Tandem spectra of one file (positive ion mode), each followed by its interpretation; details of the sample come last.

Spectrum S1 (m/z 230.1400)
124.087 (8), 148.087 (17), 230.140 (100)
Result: C12H16N5+; most likely C12H15N5 as [M+H]+. No structure assigned. A better scan would help confirm this. Confidence 0.85. Retention time: 8.9 min.
Peak assignments: m/z 124.087 C6H10N3+; m/z 148.087 C8H10N3+; m/z 230.140 C12H16N5+ precursor

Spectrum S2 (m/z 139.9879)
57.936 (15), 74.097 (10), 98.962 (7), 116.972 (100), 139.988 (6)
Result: Likely nickel adduct ion: NiC4H6N2+. Confidence 0.60. Retention time: 9.1 min.

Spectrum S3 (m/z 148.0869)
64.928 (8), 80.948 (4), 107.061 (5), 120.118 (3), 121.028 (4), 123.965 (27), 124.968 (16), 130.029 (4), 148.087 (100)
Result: Tentative composition C8H10N3+. Retention time: 9.2 min.

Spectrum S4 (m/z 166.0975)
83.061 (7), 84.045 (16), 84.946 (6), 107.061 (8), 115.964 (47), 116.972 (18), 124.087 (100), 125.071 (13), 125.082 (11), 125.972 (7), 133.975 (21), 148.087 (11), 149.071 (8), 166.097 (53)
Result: C8H12N3O+; most likely C8H11N3O as [M+H]+. No structure assigned. A better scan would help confirm this. Confidence 0.88. Retention time: 9.2 min.
Peak assignments: m/z 83.061 C4H7N2+; m/z 84.045 C4H6NO+; m/z 107.061 C6H7N2+; m/z 124.087 C6H10N3+; m/z 125.071 C6H9N2O+; m/z 148.087 C8H10N3+; m/z 149.071 C8H9N2O+; m/z 166.097 C8H12N3O+ precursor

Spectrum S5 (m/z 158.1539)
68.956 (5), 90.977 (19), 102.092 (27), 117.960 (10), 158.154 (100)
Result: C9H20NO+; most likely C9H19NO as [M+H]+. No structure assigned. Retention time: 9.4 min.

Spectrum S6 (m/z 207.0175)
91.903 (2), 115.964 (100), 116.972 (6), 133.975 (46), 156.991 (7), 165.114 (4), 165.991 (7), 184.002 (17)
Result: Reads as inorganic or metal-containing ion. A better scan would help confirm this. Confidence 0.78. Retention time: 9.6 min.

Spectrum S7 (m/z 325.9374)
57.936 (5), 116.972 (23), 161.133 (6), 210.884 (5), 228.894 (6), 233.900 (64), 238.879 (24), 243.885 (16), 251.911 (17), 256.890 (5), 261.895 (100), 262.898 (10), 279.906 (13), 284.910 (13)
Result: Reads as inorganic or metal-containing ion. Confidence 0.80. Retention time: 9.6 min.

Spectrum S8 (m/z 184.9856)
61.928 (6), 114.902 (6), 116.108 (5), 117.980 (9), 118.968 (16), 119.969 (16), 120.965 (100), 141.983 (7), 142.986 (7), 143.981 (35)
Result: Reads as inorganic or metal-containing ion. Confidence 0.80. Retention time: 10.0 min.

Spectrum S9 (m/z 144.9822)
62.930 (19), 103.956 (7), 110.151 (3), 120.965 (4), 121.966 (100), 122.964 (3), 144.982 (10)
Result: Reads as inorganic or metal-containing ion. Confidence 0.80. Retention time: 10.7 min.

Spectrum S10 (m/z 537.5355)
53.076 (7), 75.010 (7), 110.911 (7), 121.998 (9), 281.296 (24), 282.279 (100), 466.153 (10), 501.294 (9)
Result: Tentative composition C34H69N2O2+. Retention time: 11.5 min.

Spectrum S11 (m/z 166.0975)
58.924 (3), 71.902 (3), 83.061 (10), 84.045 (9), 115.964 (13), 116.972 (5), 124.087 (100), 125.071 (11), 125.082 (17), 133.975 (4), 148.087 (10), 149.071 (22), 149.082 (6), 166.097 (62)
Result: C8H12N3O+; most likely C8H11N3O as [M+H]+. No structure assigned. Confidence 0.85. Retention time: 11.7 min.
Peak assignments: m/z 83.061 C4H7N2+; m/z 84.045 C4H6NO+; m/z 124.087 C6H10N3+; m/z 125.071 C6H9N2O+; m/z 148.087 C8H10N3+; m/z 149.071 C8H9N2O+; m/z 166.097 C8H12N3O+ precursor
Candidates for C8H11N3O [M+H]+, with the chance of each: 9% N-(2,5-dimethylpyrimidin-4-yl)acetamide, CC(=O)Nc1nc(C)ncc1C (in silico); 4% CC(=O)Nc1cnc(C)nc1C (in silico); 4% CC(=O)Nc1nc(C)cnc1C (in silico); 83% other

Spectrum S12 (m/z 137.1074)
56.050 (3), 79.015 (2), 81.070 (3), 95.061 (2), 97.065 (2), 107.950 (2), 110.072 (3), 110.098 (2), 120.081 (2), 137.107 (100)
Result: C8H13N2+; most likely C8H12N2 as [M+H]+. No structure assigned. Confidence 0.90. Retention time: 11.7 min.
Peak assignments: m/z 56.050 C3H6N+; m/z 81.070 C6H9+; m/z 95.061 C5H7N2+; m/z 110.098 C7H12N+; m/z 120.081 C8H10N+; m/z 137.107 C8H13N2+ precursor
Candidates for C8H12N2 [M+H]+, with the chance of each: 9% 1-azabicyclo[2.2.2]octane-4-carbonitrile, N#CC12CCN(CC1)CC2; 6% 3-cyclopropyl-4-isocyanopyrrolidine, [C-]#[N+]C1CNCC1C1CC1; 4% 4-(isocyanomethyl)-4-azaspiro[2.4]heptane, [C-]#[N+]CN1CCCC12CC2; 81% other

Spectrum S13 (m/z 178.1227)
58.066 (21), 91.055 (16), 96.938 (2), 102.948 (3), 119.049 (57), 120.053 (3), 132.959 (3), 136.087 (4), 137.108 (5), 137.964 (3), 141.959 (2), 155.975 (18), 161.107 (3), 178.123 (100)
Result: C11H16NO+; most likely C11H16NO as [M]+. No structure assigned. Confidence 0.87. Retention time: 11.8 min.
Peak assignments: m/z 58.066 C3H8N+; m/z 91.055 C7H7+; m/z 119.049 C8H7O+; m/z 178.123 C11H16NO+ precursor
Candidates for C11H16NO [M]+, with the chance of each: 15% trimethyl(phenacyl)azanium, C[N+](C)(C)CC(=O)c1ccccc1; 13% (2-formylphenyl)methyl-trimethylazanium, C[N+](C)(C)Cc1ccccc1C=O; 4% (4-formylphenyl)methyl-trimethylazanium, C[N+](C)(C)Cc1ccc(C=O)cc1; 68% other

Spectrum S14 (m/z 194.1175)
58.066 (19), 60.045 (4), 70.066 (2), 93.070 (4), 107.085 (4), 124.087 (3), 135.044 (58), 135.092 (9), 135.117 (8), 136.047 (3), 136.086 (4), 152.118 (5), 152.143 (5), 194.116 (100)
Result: Neutral losses: C3H9N to 135.044. Low-mass fragments fit 135.117 C10H15+, 135.092 C8H11N2+, 107.085 C8H11+, 93.070 C7H9+. Formula: undetermined. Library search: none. Retention time: 11.8 min.

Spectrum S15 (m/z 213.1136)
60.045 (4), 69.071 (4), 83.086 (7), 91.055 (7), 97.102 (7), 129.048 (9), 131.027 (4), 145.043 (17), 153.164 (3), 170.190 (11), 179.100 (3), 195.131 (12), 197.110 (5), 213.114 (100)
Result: The ion is C12H13N4+. This ion alone may not settle the call. Retention time: 11.8 min.

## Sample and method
Organism or sample type: Rattus norvegicus
Mass spectrometer: Q Exactive
Time: time point 4
Latitude and longitude as deposited: 42.06 N, 87.67 W
Extract: methanol-water methanol-water (4:1)
Treatment: prebiotic diet (GOS and polydextrose)
Method: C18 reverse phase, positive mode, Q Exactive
Strain: Sprague Dawley
Material: blood plasma
Sleep: ad libitum
Data set: ONR Primary - Stool and Plasma
Accession: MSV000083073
